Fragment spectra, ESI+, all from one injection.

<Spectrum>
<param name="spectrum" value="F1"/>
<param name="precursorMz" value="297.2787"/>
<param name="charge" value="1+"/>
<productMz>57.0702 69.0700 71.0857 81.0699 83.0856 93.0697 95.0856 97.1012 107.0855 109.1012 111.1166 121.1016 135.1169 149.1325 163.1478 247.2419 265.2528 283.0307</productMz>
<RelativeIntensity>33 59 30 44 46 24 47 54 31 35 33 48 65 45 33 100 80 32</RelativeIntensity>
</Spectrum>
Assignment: Tentatively the lipid FA 18:1 methyl ester (C19H36O2, [M+H]+). Confidence 0.64. RT = 964 s Collision energy 32.
Assigned peaks: 265.2528 C18H33O+ (CH4O lost); 247.2419 C18H31+ (CH6O2 lost); 163.1478 C12H19+ (C7H18O2 lost); 149.1325 C11H17+ (C8H20O2 lost); 135.1169 C10H15+ (C9H22O2 lost); 121.1016 C9H13+ (C10H24O2 lost); 111.1166 C8H15+ (C11H22O2 lost); 109.1012 C8H13+ (C11H24O2 lost); 107.0855 C8H11+ (C11H26O2 lost); 97.1012 C7H13+; 95.0856 C7H11+; 93.0697 C7H9+; 83.0856 C6H11+; 81.0699 C6H9+; 71.0857 C5H11+; 69.0700 C5H9+; 57.0702 C4H9+

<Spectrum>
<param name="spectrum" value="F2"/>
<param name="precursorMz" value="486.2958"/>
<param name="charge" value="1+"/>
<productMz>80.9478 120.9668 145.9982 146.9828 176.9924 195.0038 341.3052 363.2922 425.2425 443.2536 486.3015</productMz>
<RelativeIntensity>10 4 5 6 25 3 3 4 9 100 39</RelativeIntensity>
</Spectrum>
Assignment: Probably LPE O-18:2, C23H46NO6P, as [M+Na]+. Confidence 0.88. RT = 968 s Collision energy 32.
Assigned peaks: 486.3015 C23H46NNaO6P+ precursor; 443.2536 C21H41NaO6P+ (C2H5N lost); 425.2425 C21H39NaO5P+ (C2H7NO lost); 176.9924 C3H7NaO5P+; 146.9828 C2H5NaO4P+; 145.9982 C2H6NNaO3P+

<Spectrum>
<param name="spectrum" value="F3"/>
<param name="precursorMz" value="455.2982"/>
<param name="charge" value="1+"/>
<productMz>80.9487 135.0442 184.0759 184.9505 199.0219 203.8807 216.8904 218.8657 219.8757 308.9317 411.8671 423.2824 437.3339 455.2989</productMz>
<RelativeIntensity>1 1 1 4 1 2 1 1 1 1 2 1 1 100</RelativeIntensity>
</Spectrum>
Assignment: Ion formula probably C23H44NaO7+. This ion alone may not settle the call. RT = 965 s Collision energy 32.

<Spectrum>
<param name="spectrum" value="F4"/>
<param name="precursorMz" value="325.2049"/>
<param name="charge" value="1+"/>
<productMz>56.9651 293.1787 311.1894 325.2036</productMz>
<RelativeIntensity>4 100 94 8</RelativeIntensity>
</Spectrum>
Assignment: Precursor loses CH4O to 293.1787. Candidate ion formulas, none certain: C15H33O5S+ (64% of fragment height). RT = 967 s Collision energy 32.

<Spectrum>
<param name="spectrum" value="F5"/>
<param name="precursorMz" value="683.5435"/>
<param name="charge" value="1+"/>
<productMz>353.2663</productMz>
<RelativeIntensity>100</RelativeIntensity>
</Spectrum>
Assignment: Ion formula probably C38H76NaO8+. A better scan would help confirm this. Confidence 0.80. RT = 971 s Collision energy 32.
Assigned peaks: 353.2663 C19H38NaO4+

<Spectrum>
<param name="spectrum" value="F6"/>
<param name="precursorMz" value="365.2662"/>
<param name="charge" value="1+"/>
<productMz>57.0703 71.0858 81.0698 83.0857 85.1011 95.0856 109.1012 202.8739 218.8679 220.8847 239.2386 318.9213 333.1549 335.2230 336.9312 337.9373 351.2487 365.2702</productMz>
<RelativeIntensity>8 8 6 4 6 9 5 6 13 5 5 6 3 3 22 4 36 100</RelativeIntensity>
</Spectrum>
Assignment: Small ions: 109.1012 C8H13+, 95.0856 C7H11+, 85.1011 C6H13+, 83.0857 C6H11+, 81.0698 C6H9+, 71.0858 C5H11+, 57.0703 C4H9+. RT = 963 s Collision energy 32.

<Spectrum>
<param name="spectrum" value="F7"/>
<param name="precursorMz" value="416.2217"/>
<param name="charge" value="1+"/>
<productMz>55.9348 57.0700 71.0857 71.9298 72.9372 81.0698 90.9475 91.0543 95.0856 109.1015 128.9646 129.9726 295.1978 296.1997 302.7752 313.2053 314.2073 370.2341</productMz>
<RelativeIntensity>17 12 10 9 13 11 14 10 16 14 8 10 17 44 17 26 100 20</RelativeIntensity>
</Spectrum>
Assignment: Small ions: 109.1015 C8H13+, 95.0856 C7H11+, 91.0543 C7H7+, 81.0698 C6H9+, 71.0857 C5H11+, 57.0700 C4H9+. Candidate ion formulas, none certain: C19H34N3O5S+ (62% of fragment height). RT = 965 s Collision energy 32.

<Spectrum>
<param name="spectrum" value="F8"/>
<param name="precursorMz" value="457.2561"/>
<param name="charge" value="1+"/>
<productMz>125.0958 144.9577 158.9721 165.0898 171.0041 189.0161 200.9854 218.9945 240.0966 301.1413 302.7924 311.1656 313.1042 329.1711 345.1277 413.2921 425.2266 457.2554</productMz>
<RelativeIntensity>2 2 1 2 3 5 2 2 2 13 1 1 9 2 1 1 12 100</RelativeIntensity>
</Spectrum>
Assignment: Small ions: 125.0958 C8H13O+. RT = 966 s Collision energy 32.

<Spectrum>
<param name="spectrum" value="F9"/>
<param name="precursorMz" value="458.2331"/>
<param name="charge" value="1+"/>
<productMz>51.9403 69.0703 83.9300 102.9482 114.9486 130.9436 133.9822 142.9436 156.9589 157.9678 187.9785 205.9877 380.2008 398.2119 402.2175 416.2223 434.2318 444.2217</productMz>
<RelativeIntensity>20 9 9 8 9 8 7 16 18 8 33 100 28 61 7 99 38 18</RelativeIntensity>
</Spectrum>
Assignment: Precursor loses C2H2O to 416.2223, C2H4O2 to 398.2119. Small ions: 69.0703 C5H9+. RT = 971 s Collision energy 32.

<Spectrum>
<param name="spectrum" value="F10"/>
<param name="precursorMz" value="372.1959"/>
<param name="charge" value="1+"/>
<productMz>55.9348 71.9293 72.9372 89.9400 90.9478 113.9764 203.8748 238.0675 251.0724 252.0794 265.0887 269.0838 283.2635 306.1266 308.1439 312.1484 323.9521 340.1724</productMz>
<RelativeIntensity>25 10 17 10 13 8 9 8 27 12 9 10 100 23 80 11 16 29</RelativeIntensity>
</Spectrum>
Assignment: Reads as iron adduct ion (FeC18H36O4+). Confidence 0.68. RT = 968 s Collision energy 32.

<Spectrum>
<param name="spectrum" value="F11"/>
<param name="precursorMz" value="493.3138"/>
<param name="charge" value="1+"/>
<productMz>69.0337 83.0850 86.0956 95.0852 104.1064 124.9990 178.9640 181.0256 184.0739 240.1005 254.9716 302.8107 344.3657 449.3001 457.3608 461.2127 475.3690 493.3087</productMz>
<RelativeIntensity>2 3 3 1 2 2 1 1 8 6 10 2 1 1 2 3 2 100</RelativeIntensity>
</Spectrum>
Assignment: Small ions: 95.0852 C7H11+, 69.0337 C4H5O+. RT = 967 s Collision energy 32.

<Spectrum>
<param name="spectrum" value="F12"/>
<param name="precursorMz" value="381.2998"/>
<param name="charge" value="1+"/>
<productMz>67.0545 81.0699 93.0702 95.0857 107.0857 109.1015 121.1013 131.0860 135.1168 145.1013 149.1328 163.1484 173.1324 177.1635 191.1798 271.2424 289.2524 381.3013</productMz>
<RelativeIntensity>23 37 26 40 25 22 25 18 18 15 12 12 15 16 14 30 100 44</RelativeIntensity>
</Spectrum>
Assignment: C23H41O4+; most likely C23H40O4 as [M+H]+. No structure assigned. Class: Glycerolipids. Confidence 0.97. RT = 971 s Collision energy 32.
Assigned peaks: 381.3013 C23H41O4+ precursor; 289.2524 C20H33O+ (C3H8O3 lost); 271.2424 C20H31+ (C3H10O4 lost); 191.1798 C14H23+ (C9H18O4 lost); 177.1635 C13H21+; 173.1324 C13H17+; 163.1484 C12H19+; 149.1328 C11H17+; 145.1013 C11H13+; 135.1168 C10H15+; 131.0860 C10H11+; 121.1013 C9H13+; 109.1015 C8H13+; 107.0857 C8H11+; 95.0857 C7H11+; 93.0702 C7H9+; 81.0699 C6H9+; 67.0545 C5H7+

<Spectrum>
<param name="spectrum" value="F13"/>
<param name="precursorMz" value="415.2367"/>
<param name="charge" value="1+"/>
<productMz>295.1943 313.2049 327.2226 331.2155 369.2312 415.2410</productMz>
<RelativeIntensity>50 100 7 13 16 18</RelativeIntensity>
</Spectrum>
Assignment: Precursor loses CH2O2 to 369.2312. Candidate ion formulas, none certain: C18H41O6P2+ (83% of fragment height). RT = 963 s Collision energy 32.

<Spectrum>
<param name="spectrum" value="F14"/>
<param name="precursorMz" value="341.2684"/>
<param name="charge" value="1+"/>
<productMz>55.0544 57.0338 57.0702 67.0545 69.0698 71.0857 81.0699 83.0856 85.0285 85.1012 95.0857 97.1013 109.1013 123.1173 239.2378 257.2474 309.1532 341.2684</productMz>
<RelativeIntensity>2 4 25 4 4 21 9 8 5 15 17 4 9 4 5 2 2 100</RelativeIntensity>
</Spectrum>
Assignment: Ion formula probably C20H37O4+. This spectrum alone may not be enough to confirm it. Confidence 0.83. RT = 971 s Collision energy 32.
Assigned peaks: 341.2684 C20H37O4+ precursor; 257.2474 C16H33O2+ (C4H4O2 lost); 239.2378 C16H31O+ (C4H6O3 lost); 123.1173 C9H15+; 109.1013 C8H13+; 97.1013 C7H13+; 95.0857 C7H11+; 85.1012 C6H13+; 85.0285 C4H5O2+; 83.0856 C6H11+; 81.0699 C6H9+; 71.0857 C5H11+; 69.0698 C5H9+; 67.0545 C5H7+; 57.0702 C4H9+; 57.0338 C3H5O+; 55.0544 C4H7+

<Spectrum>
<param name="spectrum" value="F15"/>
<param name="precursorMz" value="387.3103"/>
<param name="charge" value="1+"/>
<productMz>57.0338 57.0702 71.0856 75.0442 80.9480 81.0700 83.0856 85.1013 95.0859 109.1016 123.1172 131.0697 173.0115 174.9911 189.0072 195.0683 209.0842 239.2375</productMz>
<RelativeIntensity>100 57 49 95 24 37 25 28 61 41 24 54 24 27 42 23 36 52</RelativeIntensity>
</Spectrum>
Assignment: Ion formula probably C22H43O5+. Confidence 0.68. RT = 965 s Collision energy 32.
Assigned peaks: 239.2375 C16H31O+ (C6H12O4 lost); 131.0697 C6H11O3+; 123.1172 C9H15+; 109.1016 C8H13+; 95.0859 C7H11+; 85.1013 C6H13+; 83.0856 C6H11+; 81.0700 C6H9+; 75.0442 C3H7O2+; 71.0856 C5H11+; 57.0702 C4H9+; 57.0338 C3H5O+

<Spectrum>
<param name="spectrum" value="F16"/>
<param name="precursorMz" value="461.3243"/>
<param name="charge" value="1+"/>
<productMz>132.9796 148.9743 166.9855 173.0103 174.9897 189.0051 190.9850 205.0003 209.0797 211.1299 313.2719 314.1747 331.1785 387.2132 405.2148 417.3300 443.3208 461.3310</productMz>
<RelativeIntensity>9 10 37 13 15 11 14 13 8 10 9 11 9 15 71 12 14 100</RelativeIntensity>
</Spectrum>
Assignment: Not annotated. RT = 970 s Collision energy 32.

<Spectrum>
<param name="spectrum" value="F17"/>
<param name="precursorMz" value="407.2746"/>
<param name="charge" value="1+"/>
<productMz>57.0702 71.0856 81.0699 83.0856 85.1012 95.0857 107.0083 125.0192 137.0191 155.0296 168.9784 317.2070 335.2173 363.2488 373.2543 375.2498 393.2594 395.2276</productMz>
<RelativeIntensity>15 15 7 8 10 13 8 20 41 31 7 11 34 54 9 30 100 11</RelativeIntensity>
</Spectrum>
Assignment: Precursor loses CH4O to 375.2498. Small ions: 95.0857 C7H11+, 85.1012 C6H13+, 83.0856 C6H11+, 81.0699 C6H9+, 71.0856 C5H11+, 57.0702 C4H9+. RT = 971 s Collision energy 32.

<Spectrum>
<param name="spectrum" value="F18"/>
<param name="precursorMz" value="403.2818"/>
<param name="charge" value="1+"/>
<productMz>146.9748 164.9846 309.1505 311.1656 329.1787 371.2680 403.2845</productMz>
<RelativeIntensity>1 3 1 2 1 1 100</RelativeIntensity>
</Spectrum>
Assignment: Ion formula C23H40NaO4+; adduct and structure open. This ion alone may not settle the call. RT = 971 s Collision energy 32.

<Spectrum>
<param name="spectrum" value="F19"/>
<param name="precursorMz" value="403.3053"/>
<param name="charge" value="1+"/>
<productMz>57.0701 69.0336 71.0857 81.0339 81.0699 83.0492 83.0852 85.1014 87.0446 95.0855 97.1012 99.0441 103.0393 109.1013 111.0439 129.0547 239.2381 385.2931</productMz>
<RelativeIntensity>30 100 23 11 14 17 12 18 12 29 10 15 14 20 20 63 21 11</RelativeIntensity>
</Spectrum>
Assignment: Tentatively Span 40, CCCCCCCCCCCCCCCC(=O)OCC(O)C1OCC(O)C1O or a related isomer (C22H42O6, [M+H]+). Class: Fatty Acyls. Confidence 0.66. RT = 966 s Collision energy 32.
Ranked candidates: Span 40, CCCCCCCCCCCCCCCC(=O)OCC(O)C1OCC(O)C1O as [M+H]+ (66%); CCCCCCCCCCCCCCCC(=O)OC(C(O)CO)C(O)C(O)CO as [M+H-H2O]+ (7%); CCCCCCCCCCCCCCCC(=O)OC(CO)C(O)C(O)C(O)CO as [M+H-H2O]+ (6%); 2,3,4,5,6-pentahydroxyhexyl hexadecanoate, CCCCCCCCCCCCCCCC(=O)OCC(O)C(O)C(O)C(O)CO as [M+H-H2O]+ (5%); CCCCCCCCCCCCCCCC(=O)OC(CO)C1OCC(O)C1O as [M+H]+ (4%); other (12%)
Assigned peaks: 239.2381 C16H31O+ (C6H12O5 lost); 129.0547 C6H9O3+; 111.0439 C6H7O2+; 109.1013 C8H13+; 103.0393 C4H7O3+; 99.0441 C5H7O2+; 97.1012 C7H13+; 95.0855 C7H11+; 87.0446 C4H7O2+; 85.1014 C6H13+; 83.0852 C6H11+; 83.0492 C5H7O+; 81.0699 C6H9+; 81.0339 C5H5O+; 71.0857 C5H11+; 69.0336 C4H5O+; 57.0701 C4H9+

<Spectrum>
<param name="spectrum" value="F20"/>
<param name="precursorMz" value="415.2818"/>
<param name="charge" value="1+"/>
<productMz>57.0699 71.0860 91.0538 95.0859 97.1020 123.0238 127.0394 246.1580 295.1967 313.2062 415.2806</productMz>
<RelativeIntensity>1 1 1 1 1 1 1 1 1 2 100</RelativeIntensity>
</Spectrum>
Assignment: Ion formula probably C24H40NaO4+. A better scan would help confirm this. Confidence 0.72. RT = 966 s Collision energy 32.
Assigned peaks: 415.2806 C24H40NaO4+ precursor; 127.0394 C6H7O3+; 97.1020 C7H13+; 95.0859 C7H11+; 91.0538 C7H7+; 71.0860 C5H11+; 57.0699 C4H9+

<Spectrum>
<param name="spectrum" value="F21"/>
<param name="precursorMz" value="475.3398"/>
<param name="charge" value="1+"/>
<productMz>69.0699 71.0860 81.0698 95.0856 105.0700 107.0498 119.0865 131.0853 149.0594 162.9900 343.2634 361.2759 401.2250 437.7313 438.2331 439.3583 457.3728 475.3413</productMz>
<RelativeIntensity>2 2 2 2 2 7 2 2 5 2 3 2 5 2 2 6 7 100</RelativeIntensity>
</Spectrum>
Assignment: Small ions: 131.0853 C10H11+, 105.0700 C8H9+, 95.0856 C7H11+, 81.0698 C6H9+, 71.0860 C5H11+, 69.0699 C5H9+. RT = 970 s Collision energy 32.

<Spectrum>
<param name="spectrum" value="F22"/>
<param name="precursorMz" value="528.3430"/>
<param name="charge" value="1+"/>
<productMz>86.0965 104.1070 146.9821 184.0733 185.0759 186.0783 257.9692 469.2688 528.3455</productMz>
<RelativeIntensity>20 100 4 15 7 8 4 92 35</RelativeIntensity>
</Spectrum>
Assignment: Tentatively the lipid LPC O-18:2 (C26H52NO6P, [M+Na]+). Confidence 0.67. RT = 966 s Collision energy 32.
Assigned peaks: 528.3455 C26H52NNaO6P+ precursor; 469.2688 C23H43NaO6P+ (C3H9N lost); 146.9821 C2H5NaO4P+; 104.1070 C5H14NO+; 86.0965 C5H12N+

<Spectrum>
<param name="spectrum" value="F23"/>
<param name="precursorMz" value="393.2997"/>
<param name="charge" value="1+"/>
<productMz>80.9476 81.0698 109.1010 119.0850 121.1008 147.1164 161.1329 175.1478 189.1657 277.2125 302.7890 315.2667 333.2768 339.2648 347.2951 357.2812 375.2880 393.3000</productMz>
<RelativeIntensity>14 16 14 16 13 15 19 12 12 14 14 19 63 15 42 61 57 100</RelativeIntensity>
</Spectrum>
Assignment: Ion formula C24H41O4+; adduct and structure open. RT = 967 s Collision energy 32.

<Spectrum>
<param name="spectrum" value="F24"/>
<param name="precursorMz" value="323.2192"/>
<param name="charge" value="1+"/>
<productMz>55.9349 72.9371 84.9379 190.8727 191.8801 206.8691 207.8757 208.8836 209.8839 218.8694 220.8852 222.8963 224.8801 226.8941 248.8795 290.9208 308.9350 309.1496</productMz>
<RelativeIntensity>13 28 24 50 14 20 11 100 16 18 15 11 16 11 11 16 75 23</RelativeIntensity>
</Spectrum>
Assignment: No annotation. The spectrum may be mixed. RT = 970 s Collision energy 32.

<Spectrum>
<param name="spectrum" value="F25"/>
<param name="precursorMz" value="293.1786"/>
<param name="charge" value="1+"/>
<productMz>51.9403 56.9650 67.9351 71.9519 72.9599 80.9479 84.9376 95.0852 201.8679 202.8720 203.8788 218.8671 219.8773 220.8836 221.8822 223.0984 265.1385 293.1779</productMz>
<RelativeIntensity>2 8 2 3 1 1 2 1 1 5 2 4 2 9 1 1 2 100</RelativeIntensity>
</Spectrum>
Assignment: Small ions: 95.0852 C7H11+. RT = 968 s Collision energy 32.

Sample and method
Organism or sample type: Homo sapiens
Acquired on: Thermo Q Exactive HF-X Orbitrap
Material: NIST SRM 1950 blood plasma
Run type: standard
Sample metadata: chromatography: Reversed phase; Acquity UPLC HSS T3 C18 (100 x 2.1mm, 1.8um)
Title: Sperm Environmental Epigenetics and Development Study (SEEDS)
